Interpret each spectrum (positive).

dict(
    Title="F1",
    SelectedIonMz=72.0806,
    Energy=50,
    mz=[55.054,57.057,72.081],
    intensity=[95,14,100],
    assignment=["C4H7+ (loss of NH3)","","C4H10N+ precursor"]
)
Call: Ion formula C4H10N+; adduct and structure open. Possibly formed in the source. It comes off at 4.9 min.

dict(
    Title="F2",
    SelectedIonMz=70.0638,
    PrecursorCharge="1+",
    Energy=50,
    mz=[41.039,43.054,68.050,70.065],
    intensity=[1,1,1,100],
    assignment=["C3H5+ (loss of CH3N)","C3H7+ (loss of HCN)","","C4H8N+ precursor"]
)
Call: Best ion formula, uncertain: C4H8N+. It comes off at 4.9 min.

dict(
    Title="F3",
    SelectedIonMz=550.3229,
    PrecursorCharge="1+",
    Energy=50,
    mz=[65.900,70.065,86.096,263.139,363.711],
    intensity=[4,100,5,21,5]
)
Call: Small ions: 86.096 C5H12N+, 70.065 C4H8N+. Commonly read as 70.065 (proline immonium), though other structures fit. No formula scored well. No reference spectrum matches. It comes off at 4.9 min.

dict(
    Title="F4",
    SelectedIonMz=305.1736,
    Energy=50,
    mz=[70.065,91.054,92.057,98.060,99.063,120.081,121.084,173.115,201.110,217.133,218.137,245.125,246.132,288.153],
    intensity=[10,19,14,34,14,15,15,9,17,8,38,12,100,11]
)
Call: Small ions: 120.081 C8H10N+, 98.060 C5H8NO+, 91.054 C7H7+, 70.065 C4H8N+. Commonly read as 120.081 (phenylalanine immonium), 91.054 (benzyl or tropylium), though other structures fit. No formula scored well. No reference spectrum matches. The spectrum may be mixed. It comes off at 4.9 min.

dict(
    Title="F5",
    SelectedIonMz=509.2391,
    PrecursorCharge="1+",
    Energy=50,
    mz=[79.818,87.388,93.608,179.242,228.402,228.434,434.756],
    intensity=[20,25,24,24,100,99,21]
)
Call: Best ion formula, uncertain: C27H33N4O6+. Another ion of the same compound would help confirm this. Much of the strong signal is not assigned to this ion. It comes off at 4.9 min.

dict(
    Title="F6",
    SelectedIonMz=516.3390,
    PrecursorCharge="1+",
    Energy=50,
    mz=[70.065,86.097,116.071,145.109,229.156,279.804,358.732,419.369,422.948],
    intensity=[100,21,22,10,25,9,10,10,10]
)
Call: Small ions: 116.071 C5H10NO2+, 86.097 C5H12N+, 70.065 C4H8N+. Commonly read as 86.097 (leucine or isoleucine immonium), 70.065 (proline immonium), though other structures fit. No formula scored well. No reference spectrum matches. It comes off at 4.9 min.

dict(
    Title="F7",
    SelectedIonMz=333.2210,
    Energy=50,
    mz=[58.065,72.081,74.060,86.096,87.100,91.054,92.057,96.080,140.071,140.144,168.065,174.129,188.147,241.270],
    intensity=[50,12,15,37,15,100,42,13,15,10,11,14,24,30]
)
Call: Ion C15H30N3O5+, likely [M+H]+ of C15H29N3O5; structure open. The selected precursor is its M+1 isotope peak. It comes off at 4.9 min.

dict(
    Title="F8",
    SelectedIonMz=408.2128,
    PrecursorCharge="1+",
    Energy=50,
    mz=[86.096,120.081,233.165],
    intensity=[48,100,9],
    assignment=["C5H12N+","C8H10N+","C14H21N2O+"]
)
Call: Ion C20H30N3O6+, likely [M+H]+ of C20H29N3O6; structure open. Likely class: Polypeptides. It comes off at 4.9 min.
Ranked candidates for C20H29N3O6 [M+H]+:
- 28% Leu-Phe-Glu, CC(C)CC(N)C(=O)NC(Cc1ccccc1)C(=O)NC(CCC(=O)O)C(=O)O
- 17% Ile-Phe-Glu, CCC(C)C(N)C(=O)NC(Cc1ccccc1)C(=O)NC(CCC(=O)O)C(=O)O
- 55% none of these

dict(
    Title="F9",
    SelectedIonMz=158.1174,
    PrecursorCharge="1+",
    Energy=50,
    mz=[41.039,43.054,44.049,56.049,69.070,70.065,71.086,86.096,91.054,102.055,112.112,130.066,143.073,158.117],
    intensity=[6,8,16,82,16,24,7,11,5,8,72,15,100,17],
    assignment=["C3H5+","C3H7+","C2H6N+","C3H6N+","C5H9+ (loss of C3H7NO2)","C4H8N+ (loss of C4H8O2)","C5H11+ (loss of C3H5NO2)","C5H12N+ (loss of C3H4O2)","C7H7+ (loss of CH9NO2)","C4H8NO2+ (loss of C4H8)","C7H14N+ (loss of CH2O2)","","","C8H16NO2+ precursor"]
)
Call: Ion C8H16NO2+, likely [M+H]+ of C8H15NO2; structure open. Likely class: Carboxylic acids and derivatives. It comes off at 4.9 min.

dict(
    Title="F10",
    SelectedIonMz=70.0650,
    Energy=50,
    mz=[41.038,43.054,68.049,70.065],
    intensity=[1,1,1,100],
    assignment=["C3H5+ (loss of CH3N)","C3H7+ (loss of HCN)","","C4H8N+ precursor"]
)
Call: Ion formula C4H8N+; adduct and structure open. It comes off at 5.0 min.

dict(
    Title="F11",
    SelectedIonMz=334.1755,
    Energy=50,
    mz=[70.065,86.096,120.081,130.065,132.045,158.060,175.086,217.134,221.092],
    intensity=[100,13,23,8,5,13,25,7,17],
    assignment=["C4H8N+","C5H12N+","C8H10N+","C9H8N+","C8H6NO+","C10H8NO+","C10H11N2O+","C13H17N2O+","C11H13N2O3+"]
)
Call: [M+H]+ of C17H23N3O4; a weak lead is Pro-Phe-Ala, CC(NC(=O)C(Cc1ccccc1)NC(=O)C1CCCN1)C(=O)O or something close to it. It comes off at 5.0 min.
Ranked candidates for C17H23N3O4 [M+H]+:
- 68% Pro-Phe-Ala, CC(NC(=O)C(Cc1ccccc1)NC(=O)C1CCCN1)C(=O)O
- 32% none of these

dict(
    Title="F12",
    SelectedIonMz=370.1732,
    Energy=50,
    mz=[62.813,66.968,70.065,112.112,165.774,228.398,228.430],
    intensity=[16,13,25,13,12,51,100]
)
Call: Ion formula C15H29KN3O5+; adduct and structure open. Another ion of the same compound would help confirm this. Much of the strong signal is not assigned to this ion. It comes off at 5.0 min.

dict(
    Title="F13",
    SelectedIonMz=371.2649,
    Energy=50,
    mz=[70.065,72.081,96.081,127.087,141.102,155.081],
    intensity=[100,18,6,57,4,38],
    assignment=["C4H8N+","C4H10N+","C6H10N+","C6H11N2O+","C7H13N2O+","C7H11N2O2+"]
)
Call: Best ion formula, uncertain: C18H35N4O4+. The spectrum may be mixed. It comes off at 5.0 min.

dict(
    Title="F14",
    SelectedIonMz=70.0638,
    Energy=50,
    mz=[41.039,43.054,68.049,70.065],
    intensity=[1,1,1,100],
    assignment=["C3H5+ (loss of CH3N)","C3H7+ (loss of HCN)","","C4H8N+ precursor"]
)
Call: Best ion formula, uncertain: C4H8N+. The spectrum may be mixed. It comes off at 5.0 min.

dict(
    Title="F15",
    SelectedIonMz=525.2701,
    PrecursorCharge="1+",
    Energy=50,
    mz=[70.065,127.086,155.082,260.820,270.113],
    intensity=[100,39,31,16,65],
    assignment=["C4H8N+","C6H11N2O+","C7H11N2O2+","","C16H16NO3+"]
)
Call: Best ion formula, uncertain: C28H37N4O6+. It comes off at 5.0 min.

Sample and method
MS platform: Thermo Orbitrap Exploris 240
Sample: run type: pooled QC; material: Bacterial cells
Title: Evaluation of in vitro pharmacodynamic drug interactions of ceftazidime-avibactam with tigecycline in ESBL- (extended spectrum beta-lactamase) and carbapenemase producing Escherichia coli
